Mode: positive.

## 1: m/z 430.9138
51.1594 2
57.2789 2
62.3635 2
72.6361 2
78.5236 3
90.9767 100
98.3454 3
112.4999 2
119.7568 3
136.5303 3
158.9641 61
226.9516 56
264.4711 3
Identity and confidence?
Likely salt cluster ion: C6H6O12Na7+. Observed at 682 s.

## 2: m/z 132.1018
60.0812 34 C3H10N+ (loss of C3H4O2)
62.9295 34
73.0287 100 C3H5O2+ (loss of C3H9N)
81.0694 1
86.0964 2
89.0024 2
90.9765 3
114.8382 1
121.9661 33
132.1019 64 C6H14NO2+ precursor
What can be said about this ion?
Likely formula C6H14NO2 ([M]+, ion C6H14NO2+). Likely class: Organonitrogen compounds. Observed at 703 s.
Candidates, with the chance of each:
- 0.44 2-formyloxyethyl(trimethyl)azanium, C[N+](C)(C)CCOC=O as [M]+
- 0.11 Beta-alanine betaine, C[N+](C)(C)CCC(=O)[O-] as [M+H]+
- 0.45 something else

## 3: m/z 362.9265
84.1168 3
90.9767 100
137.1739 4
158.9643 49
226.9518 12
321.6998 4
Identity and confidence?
Likely salt cluster ion: C5H5O10Na6+. Observed at 641 s.

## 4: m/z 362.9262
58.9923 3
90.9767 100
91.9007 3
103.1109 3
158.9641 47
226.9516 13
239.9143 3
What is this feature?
Likely salt cluster ion: C5H5O10Na6+. Observed at 685 s.

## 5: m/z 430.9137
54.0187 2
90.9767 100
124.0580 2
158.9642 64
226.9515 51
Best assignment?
Likely salt cluster ion: C6H6O12Na7+. Observed at 705 s.

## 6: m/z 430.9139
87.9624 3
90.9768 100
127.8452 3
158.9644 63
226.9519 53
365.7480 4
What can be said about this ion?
Likely salt cluster ion: C6H6O12Na7+. Observed at 616 s.

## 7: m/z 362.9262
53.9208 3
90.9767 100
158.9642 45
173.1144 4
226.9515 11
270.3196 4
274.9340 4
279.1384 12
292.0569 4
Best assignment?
Likely salt cluster ion: C5H5O10Na6+. Observed at 596 s.

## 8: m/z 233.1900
57.0703 5 C4H9+
129.0434 3
179.0683 3
217.1592 13 C15H21O+ (loss of CH4)
233.1900 100 C16H25O+ precursor
Annotation?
Likely formula C16H24O ([M+H]+, ion C16H25O+). Observed at 577 s.

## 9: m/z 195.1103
50.0516 5
108.0054 13 C3H3NNaO2+ (loss of C5H13N)
110.0944 12 C5H13NNa+ (loss of C3H3NO2)
195.1104 100 C8H16N2NaO2+ precursor
Which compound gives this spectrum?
Likely formula C8H16N2O2 ([M+Na]+, ion C8H16N2NaO2+). Observed at 701 s.

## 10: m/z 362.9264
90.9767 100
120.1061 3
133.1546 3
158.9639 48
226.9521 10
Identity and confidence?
Likely salt cluster ion: C5H5O10Na6+. Observed at 663 s.

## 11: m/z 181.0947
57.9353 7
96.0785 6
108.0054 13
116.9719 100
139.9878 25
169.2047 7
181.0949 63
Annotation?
Tentative composition C7H14N2NaO2+. Much of the strong signal is not assigned to this ion. Observed at 691 s.

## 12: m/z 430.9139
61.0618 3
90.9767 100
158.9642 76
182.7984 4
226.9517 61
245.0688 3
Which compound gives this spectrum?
Likely salt cluster ion: C6H6O12Na7+. Observed at 660 s.

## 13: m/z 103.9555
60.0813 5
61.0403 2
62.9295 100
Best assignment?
Likely inorganic or metal-containing ion. This scan alone may not settle the call. Observed at 704 s.

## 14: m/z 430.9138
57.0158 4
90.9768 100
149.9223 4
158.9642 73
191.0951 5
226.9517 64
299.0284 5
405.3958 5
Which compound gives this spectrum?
Likely salt cluster ion: C6H6O12Na7+. Observed at 593 s.

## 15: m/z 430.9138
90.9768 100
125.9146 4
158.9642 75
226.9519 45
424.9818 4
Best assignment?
Likely salt cluster ion: C6H6O12Na7+. Observed at 638 s.

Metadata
Source given for the study: environmental samples
Instrument: Q Exactive
Method: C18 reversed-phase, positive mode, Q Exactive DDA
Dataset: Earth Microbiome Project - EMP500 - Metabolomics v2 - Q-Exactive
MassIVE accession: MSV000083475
